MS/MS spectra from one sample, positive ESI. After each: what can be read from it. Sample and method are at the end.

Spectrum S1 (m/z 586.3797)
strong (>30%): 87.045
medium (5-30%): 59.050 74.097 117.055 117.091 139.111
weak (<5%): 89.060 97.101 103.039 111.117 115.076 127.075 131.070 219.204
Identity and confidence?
C27H56NO12+; most likely C27H52O12 as [M+NH4]+. No structure assigned. A better scan would help confirm this. RT = 7.6 min.
Assigned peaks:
  59.050: C3H7O+
  87.045: C4H7O2+
  89.060: C4H9O2+
  103.039: C4H7O3+
  111.117: C8H15+
  117.055: C5H9O3+
  117.091: C6H13O2+
  127.075: C7H11O2+
  139.111: C9H15O+

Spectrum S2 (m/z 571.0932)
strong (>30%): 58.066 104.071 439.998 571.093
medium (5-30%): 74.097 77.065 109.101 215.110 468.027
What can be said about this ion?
Fragments with one fitting formula: 104.071 C4H10NO2+, 74.097 C4H12N+. RT = 7.6 min

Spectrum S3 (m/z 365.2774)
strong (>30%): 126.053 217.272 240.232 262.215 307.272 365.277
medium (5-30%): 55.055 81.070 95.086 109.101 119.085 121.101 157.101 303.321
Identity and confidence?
Likely Lauramidopropyl betaine, CCCCCCCCCCCC(=O)NCCC[N+](C)(C)CC(=O)[O-] or a close isomer (C19H38N2O3, [M+Na]+). RT = 7.7 min.
Candidates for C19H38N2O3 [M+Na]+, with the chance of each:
  87% Lauramidopropyl betaine, CCCCCCCCCCCC(=O)NCCC[N+](C)(C)CC(=O)[O-]
  13% other
Assigned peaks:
  55.055: C4H7+
  81.070: C6H9+
  95.086: C7H11+
  109.101: C8H13+
  119.085: C9H11+
  121.101: C9H13+
  126.053: C4H9NNaO2+
  157.101: C12H13+
  240.232: C15H30NO+
  262.215: C15H29NNaO+
  307.272: C17H36N2NaO+
  365.277: precursor

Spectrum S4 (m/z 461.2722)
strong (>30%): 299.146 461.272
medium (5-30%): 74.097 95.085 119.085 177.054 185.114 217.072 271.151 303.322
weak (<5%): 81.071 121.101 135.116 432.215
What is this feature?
Fragments with one fitting formula: 121.101 C9H13+, 95.085 C7H11+, 74.097 C4H12N+. RT = 7.7 min

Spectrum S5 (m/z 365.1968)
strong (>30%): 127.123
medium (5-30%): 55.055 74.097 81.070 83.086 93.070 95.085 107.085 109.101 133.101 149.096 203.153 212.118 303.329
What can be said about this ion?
Fragments with one fitting formula: 127.123 C7H15N2+, 109.101 C8H13+, 107.085 C8H11+, 95.085 C7H11+, 93.070 C7H9+, 83.086 C6H11+, 81.070 C6H9+, 74.097 C4H12N+. RT = 7.8 min

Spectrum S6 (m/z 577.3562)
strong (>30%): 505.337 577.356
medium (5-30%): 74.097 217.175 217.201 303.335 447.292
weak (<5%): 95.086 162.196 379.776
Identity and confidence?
C27H54NaO11+; most likely C27H54O11 as [M+Na]+. No structure assigned. This ion alone may not settle the call. RT = 7.8 min.
Assigned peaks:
  95.086: C7H11+
  577.356: precursor

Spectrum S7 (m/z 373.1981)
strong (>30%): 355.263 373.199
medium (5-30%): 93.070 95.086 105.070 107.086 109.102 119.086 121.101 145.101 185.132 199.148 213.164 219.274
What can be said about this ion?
C20H30NaO5+; most likely C20H30O5 as [M+Na]+. No structure assigned. RT = 8.2 min.
Assigned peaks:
  93.070: C7H9+
  95.086: C7H11+
  105.070: C8H9+
  107.086: C8H11+
  109.102: C8H13+
  119.086: C9H11+
  121.101: C9H13+
  145.101: C11H13+
  185.132: C14H17+
  199.148: C15H19+
  213.164: C16H21+
  373.199: precursor

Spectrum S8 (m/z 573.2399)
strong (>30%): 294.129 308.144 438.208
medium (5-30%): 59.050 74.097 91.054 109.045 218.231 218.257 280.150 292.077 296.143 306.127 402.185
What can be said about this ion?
C33H34FN2O6+; most likely C33H33FN2O6 as [M+H]+. No structure assigned. RT = 8.2 min.
Assigned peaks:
  59.050: C3H7O+
  74.097: C4H12N+
  91.054: C7H7+
  109.045: C7H6F+
  280.150: C19H19FN+
  296.143: C22H18N+
  306.127: C17H19FO4+•
  402.185: C29H24NO+

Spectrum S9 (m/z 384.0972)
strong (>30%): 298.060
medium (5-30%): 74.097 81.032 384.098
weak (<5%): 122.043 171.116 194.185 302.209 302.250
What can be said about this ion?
Tentatively bezafibrate, CC(C)(Oc1ccc(CCNC(=O)c2ccc(Cl)cc2)cc1)C(=O)O (C19H20ClNO4, [M+Na]+). RT = 8.2 min.
Candidates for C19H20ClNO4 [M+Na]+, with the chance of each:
  66% bezafibrate, CC(C)(Oc1ccc(CCNC(=O)c2ccc(Cl)cc2)cc1)C(=O)O
  34% other
Assigned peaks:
  74.097: C4H12N+
  81.032: C3H6NaO+
  171.116: C13H15+
  298.060: C15H14ClNNaO2+
  384.098: precursor

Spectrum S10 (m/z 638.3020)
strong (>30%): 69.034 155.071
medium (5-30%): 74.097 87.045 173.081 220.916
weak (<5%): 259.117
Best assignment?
[M+NH4]+ of C28H44O15, probably CC(O)CC(=O)OC(C)CC(=O)OC(C)CC(=O)OC(C)CC(=O)OC(C)CC(=O)OC(C)CC(=O)OC(C)CC(=O)O. RT = 8.2 min.
Candidates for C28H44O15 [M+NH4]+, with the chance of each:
  76% CC(O)CC(=O)OC(C)CC(=O)OC(C)CC(=O)OC(C)CC(=O)OC(C)CC(=O)OC(C)CC(=O)OC(C)CC(=O)O
  24% other
Assigned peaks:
  69.034: C4H5O+
  87.045: C4H7O2+
  155.071: C8H11O3+
  173.081: C8H13O4+
  259.117: C12H19O6+

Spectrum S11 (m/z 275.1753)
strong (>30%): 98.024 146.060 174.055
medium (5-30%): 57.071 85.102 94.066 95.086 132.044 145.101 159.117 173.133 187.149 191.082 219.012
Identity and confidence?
C16H23N2O2+; most likely C16H22N2O2 as [M+H]+. No structure assigned. RT = 8.3 min.
Assigned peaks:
  57.071: C4H9+
  85.102: C6H13+
  94.066: C6H8N+
  95.086: C7H11+
  98.024: C4H4NO2+
  132.044: C8H6NO+
  145.101: C11H13+
  146.060: C9H8NO+
  159.117: C12H15+
  173.133: C13H17+
  174.055: C10H8NO2+
  187.149: C14H19+
  191.082: C10H11N2O2+

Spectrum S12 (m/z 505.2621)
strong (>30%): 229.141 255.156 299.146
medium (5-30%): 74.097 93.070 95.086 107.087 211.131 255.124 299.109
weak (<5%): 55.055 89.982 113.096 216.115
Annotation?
Fragments with one fitting formula: 95.086 C7H11+, 93.070 C7H9+, 74.097 C4H12N+. RT = 8.3 min

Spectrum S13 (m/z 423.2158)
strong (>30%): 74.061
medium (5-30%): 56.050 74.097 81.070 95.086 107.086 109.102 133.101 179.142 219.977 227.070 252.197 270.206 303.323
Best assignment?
Fragments with one fitting formula: 133.101 C10H13+, 109.102 C8H13+, 107.086 C8H11+, 95.086 C7H11+, 81.070 C6H9+, 74.061 C3H8NO+. RT = 8.3 min

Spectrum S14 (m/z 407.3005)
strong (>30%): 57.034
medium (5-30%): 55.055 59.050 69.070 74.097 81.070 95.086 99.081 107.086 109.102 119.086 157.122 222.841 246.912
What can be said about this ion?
Fragments with one fitting formula: 157.122 C9H17O2+, 119.086 C9H11+, 109.102 C8H13+, 107.086 C8H11+, 99.081 C6H11O+, 95.086 C7H11+, 81.070 C6H9+, 74.097 C4H12N+, 69.070 C5H9+. RT = 8.4 min

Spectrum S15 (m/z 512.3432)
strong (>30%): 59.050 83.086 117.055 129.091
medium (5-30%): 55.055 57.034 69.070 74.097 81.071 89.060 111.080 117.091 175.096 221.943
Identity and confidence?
Fragments with one fitting formula: 129.091 C7H13O2+, 117.091 C6H13O2+, 117.055 C5H9O3+, 111.080 C7H11O+, 89.060 C4H9O2+, 83.086 C6H11+, 74.097 C4H12N+, 69.070 C5H9+, 55.055 C4H7+. RT = 8.4 min

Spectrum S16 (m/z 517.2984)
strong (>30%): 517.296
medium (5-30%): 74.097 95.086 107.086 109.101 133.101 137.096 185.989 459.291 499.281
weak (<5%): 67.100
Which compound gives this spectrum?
Fragments with one fitting formula: 137.096 C9H13O+, 109.101 C8H13+, 95.086 C7H11+, 74.097 C4H12N+. RT = 8.5 min

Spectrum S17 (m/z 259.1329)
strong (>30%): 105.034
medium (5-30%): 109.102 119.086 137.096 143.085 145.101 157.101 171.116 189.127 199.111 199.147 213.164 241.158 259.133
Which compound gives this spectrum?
C16H19O3+; most likely C16H18O3 as [M+H]+. No structure assigned. RT = 8.5 min.
Assigned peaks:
  105.034: C7H5O+
  109.102: C8H13+
  119.086: C9H11+
  137.096: C9H13O+
  143.085: C11H11+
  145.101: C11H13+
  157.101: C12H13+
  171.116: C13H15+
  189.127: C13H17O+
  199.111: C14H15O+
  259.133: precursor

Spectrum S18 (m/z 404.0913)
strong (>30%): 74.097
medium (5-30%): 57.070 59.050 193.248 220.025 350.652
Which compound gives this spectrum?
Fragments with one fitting formula: 74.097 C4H12N+, 59.050 C3H7O+, 57.070 C4H9+. RT = 8.7 min

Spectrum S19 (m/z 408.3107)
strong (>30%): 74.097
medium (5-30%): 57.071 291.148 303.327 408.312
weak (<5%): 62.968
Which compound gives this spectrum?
Ion formula probably C24H42NO4+. RT = 8.8 min.
Assigned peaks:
  57.071: C4H9+
  74.097: C4H12N+
  408.312: precursor

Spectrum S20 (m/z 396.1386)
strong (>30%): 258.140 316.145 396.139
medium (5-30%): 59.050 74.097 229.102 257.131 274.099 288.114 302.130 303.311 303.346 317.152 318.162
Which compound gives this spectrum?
Tentatively CC(C)c1nc(N(C)S(C)(=O)=O)nc(-c2ccc(F)cc2)c1CCC(=O)O or a related isomer (C18H22FN3O4S, [M+H]+). RT = 8.9 min.
Candidates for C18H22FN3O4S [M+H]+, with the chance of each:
  41% CC(C)c1nc(N(C)S(C)(=O)=O)nc(-c2ccc(F)cc2)c1CCC(=O)O
  6% CC(=O)OCc1c(-c2ccc(F)cc2)nc(N(C)S(C)(=O)=O)nc1C(C)C (in silico)
  53% other
Assigned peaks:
  59.050: C3H7O+
  74.097: C4H12N+
  257.131: C12H21N2O2S+
  258.140: C15H17FN3+
  288.114: C18H14N3O+
  302.130: C16H17FN3O2+
  318.162: C17H21FN3O2+
  396.139: precursor

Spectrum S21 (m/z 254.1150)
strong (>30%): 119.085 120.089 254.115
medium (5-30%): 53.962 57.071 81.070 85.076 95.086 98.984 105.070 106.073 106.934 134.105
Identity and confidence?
Ion formula C14H17NNaO2+; adduct and structure open. This ion alone may not settle the call. RT = 8.9 min

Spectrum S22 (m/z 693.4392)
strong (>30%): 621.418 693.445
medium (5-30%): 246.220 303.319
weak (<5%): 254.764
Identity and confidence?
C33H66NaO13+; most likely C33H66O13 as [M+Na]+. No structure assigned. This ion alone may not settle the call. RT = 9.0 min.
Assigned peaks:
  621.418: C30H62NaO11+
  693.445: precursor

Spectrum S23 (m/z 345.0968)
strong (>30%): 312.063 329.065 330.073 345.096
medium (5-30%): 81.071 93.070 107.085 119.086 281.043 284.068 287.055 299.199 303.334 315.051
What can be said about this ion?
Ion formula C18H17O7+; adduct and structure open. Likely class: Flavonoids. RT = 9.1 min.
Assigned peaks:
  81.071: C6H9+
  93.070: C7H9+
  107.085: C8H11+
  119.086: C9H11+
  284.068: C16H12O5+•
  287.055: C15H11O6+
  312.063: C17H12O6+•
  315.051: C16H11O7+
  330.073: C17H14O7+•
  345.096: precursor

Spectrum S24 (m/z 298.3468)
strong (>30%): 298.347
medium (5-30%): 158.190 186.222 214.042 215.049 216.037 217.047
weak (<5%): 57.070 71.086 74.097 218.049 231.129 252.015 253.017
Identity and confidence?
Ion formula probably C20H44N+. RT = 9.3 min

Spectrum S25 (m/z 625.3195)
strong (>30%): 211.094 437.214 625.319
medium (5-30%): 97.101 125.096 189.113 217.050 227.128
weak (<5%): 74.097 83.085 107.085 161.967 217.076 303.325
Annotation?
Ion formula probably C30H50NaO12+. RT = 9.3 min.
Assigned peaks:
  83.085: C6H11+
  97.101: C7H13+
  107.085: C8H11+
  125.096: C8H13O+
  189.113: C9H17O4+
  211.094: C9H16NaO4+
  217.050: C12H9O4+
  227.128: C12H19O4+
  437.214: C21H34NaO8+
  625.319: precursor

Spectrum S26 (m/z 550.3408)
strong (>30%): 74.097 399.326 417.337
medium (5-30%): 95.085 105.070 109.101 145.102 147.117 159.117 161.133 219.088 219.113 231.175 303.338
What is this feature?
Ion formula probably C27H52NO8S+. RT = 9.4 min

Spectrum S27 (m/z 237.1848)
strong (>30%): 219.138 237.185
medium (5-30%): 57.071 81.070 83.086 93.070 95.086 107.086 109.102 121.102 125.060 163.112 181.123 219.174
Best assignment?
Ion formula C15H25O2+; adduct and structure open. RT = 9.5 min.
Candidates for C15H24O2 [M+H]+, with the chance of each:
  17% Geranyl tiglate, CC=C(C)C(=O)OCC=C(C)CCC=C(C)C
  4% 3,7-dimethylocta-2,4,6-trienyl 3-methylbutanoate, CC(C)=CC=CC(C)=CCOC(=O)CC(C)C
  79% other
Assigned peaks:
  57.071: C4H9+
  81.070: C6H9+
  83.086: C6H11+
  93.070: C7H9+
  95.086: C7H11+
  107.086: C8H11+
  109.102: C8H13+
  121.102: C9H13+
  125.060: C7H9O2+
  163.112: C11H15O+
  181.123: C11H17O2+
  219.174: C15H23O+
  237.185: precursor

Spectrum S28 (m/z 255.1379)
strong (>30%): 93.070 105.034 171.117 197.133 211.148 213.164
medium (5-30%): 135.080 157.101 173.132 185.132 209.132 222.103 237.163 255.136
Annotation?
Ion formula probably C17H19O2+. This spectrum alone may not be enough to confirm it. RT = 9.5 min.
Assigned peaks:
  93.070: C7H9+
  105.034: C7H5O+
  135.080: C9H11O+
  157.101: C12H13+
  171.117: C13H15+
  173.132: C13H17+
  185.132: C14H17+
  197.133: C15H17+
  211.148: C16H19+
  222.103: C16H14O+•
  255.136: precursor

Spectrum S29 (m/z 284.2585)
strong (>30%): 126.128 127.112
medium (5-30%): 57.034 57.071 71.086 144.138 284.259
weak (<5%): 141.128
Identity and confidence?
C17H34NO2+; most likely C17H33NO2 as [M+H]+. No structure assigned. RT = 9.6 min.
Assigned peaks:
  57.034: C3H5O+
  57.071: C4H9+
  71.086: C5H11+
  126.128: C8H16N+
  127.112: C8H15O+
  144.138: C8H18NO+
  284.259: precursor

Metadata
Source given for the study: environmental samples
MS platform: Q Exactive HF
Study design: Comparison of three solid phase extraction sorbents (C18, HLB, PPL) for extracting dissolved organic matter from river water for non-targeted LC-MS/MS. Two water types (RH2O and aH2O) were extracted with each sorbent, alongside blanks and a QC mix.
Preparation in this study: Solid phase extraction of river water on C18, HLB or PPL cartridges; analysis by LC-MS/MS on a Q Exactive HF.
Material: river water dissolved organic matter
Extract: PPL solid phase extraction
Project: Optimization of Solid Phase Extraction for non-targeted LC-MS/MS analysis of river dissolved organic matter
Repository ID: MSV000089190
